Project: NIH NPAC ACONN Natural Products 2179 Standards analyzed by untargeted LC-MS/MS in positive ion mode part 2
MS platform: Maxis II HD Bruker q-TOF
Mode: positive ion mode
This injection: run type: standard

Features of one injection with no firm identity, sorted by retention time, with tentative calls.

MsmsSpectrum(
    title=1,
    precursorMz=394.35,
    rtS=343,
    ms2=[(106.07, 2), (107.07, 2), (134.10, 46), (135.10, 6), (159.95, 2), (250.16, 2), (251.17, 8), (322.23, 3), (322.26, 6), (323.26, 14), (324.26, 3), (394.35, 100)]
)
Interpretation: Likely DODPA, CC(C)(C)CC(C)(C)c1ccc(Nc2ccc(C(C)(C)CC(C)(C)C)cc2)cc1 (C28H43N, [M+H]+). Class: Benzene and substituted derivatives. (p = 0.73).
Possible structures for C28H43N [M+H]+ (probability): DODPA, CC(C)(C)CC(C)(C)c1ccc(Nc2ccc(C(C)(C)CC(C)(C)C)cc2)cc1, p=0.73; CCC(C)CC(C)(C)c1ccc(Nc2ccc(C(C)(C)CC(C)(C)C)cc2)cc1, p=0.09; something else, p=0.18

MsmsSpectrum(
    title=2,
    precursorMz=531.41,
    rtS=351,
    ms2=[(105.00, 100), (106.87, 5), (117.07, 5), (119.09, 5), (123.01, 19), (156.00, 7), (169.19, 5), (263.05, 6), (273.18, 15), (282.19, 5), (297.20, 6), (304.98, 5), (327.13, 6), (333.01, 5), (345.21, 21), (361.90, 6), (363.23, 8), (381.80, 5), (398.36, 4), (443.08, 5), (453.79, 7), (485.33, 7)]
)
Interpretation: Composition C30H59O5S+; not identified further. Class: Carboxylic acids and derivatives. (p = 0.98).
Possible structures for C30H58O5S [M+H]+ (probability): Didodecyl 3,3'-sulphinylbispropionate, CCCCCCCCCCCCOC(=O)CC[S+]([O-])CCC(=O)OCCCCCCCCCCCC, p=0.20; something else, p=0.80

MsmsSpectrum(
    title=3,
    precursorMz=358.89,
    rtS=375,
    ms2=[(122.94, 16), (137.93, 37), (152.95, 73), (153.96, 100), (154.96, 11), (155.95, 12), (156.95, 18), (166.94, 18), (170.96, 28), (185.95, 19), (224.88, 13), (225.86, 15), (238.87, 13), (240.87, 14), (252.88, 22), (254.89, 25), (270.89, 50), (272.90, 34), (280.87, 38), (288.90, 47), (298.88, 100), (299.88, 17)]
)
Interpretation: Reads as inorganic or metal-containing ion. This scan alone may not settle the call. (p = 0.72)

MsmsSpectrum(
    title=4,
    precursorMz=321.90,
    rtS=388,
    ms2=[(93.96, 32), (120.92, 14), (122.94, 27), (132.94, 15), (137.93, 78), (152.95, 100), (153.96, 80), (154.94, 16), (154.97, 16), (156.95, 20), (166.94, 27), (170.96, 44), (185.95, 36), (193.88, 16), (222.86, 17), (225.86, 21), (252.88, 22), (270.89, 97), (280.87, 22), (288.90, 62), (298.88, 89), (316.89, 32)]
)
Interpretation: Reads as inorganic or metal-containing ion. This scan alone may not settle the call. (p = 0.68)

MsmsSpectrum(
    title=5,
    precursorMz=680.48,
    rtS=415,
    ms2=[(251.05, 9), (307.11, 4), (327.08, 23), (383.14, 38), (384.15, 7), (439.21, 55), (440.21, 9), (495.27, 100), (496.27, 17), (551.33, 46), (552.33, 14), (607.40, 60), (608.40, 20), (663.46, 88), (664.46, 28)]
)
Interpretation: Likely Tris(2,4-di-tert-butylphenyl)phosphate, CC(C)(C)c1ccc(OP(=O)(Oc2ccc(C(C)(C)C)cc2C(C)(C)C)Oc2ccc(C(C)(C)C)cc2C(C)(C)C)c(C(C)(C)C)c1 (C42H63O4P, [M+NH4]+). Class: Organic phosphoric acids and derivatives. (p = 0.85).
Possible structures for C42H63O4P [M+NH4]+ (probability): Tris(2,4-di-tert-butylphenyl)phosphate, CC(C)(C)c1ccc(OP(=O)(Oc2ccc(C(C)(C)C)cc2C(C)(C)C)Oc2ccc(C(C)(C)C)cc2C(C)(C)C)c(C(C)(C)C)c1, p=0.85; something else, p=0.15

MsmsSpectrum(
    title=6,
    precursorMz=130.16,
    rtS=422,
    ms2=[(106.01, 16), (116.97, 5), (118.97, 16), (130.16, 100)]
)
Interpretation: Tentative composition C8H20N+. This scan alone may not settle the call.

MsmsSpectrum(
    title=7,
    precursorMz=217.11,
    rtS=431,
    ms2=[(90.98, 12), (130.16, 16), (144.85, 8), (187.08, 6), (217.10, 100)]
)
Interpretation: Reads as inorganic or metal-containing ion. This scan alone may not settle the call. (p = 0.78)

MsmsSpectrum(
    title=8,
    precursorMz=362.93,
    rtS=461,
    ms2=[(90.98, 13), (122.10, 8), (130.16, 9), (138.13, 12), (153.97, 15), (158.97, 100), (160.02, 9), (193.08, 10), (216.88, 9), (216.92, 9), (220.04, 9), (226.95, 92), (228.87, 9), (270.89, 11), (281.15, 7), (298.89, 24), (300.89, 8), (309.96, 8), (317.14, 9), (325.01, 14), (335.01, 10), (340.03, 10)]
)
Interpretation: Reads as inorganic or metal-containing ion. This scan alone may not settle the call. (p = 0.78)
